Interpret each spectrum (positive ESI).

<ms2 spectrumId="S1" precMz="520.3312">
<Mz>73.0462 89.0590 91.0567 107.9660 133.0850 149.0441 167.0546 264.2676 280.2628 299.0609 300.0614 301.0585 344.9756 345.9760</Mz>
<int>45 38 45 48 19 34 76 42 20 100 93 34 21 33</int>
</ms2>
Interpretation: Composition C22H50NO12+; not identified further. This scan alone may not settle the call. Some main peaks are unassigned, so the spectrum may be mixed. Observed at 642 s.

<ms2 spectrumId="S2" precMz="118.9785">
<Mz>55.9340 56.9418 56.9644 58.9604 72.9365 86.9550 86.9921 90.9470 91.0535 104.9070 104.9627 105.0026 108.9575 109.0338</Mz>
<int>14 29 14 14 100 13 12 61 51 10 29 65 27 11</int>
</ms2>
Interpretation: Reads as inorganic or metal-containing ion. Observed at 643 s.

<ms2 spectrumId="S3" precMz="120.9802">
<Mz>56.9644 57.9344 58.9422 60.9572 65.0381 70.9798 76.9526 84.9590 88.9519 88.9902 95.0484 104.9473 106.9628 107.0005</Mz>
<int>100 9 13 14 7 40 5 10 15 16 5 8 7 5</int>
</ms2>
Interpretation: Reads as inorganic or metal-containing ion. Observed at 643 s.

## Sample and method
Sample origin: Homo sapiens
Acquired on: Orbitrap Fusion Lumos
Preparation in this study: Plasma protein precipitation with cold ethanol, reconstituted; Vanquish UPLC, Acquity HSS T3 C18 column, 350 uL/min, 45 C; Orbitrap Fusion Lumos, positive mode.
Method: C18 HSS T3, positive mode
Material: plasma (NIST SRM 1950)
Extract: cold ethanol protein precipitation
Dataset: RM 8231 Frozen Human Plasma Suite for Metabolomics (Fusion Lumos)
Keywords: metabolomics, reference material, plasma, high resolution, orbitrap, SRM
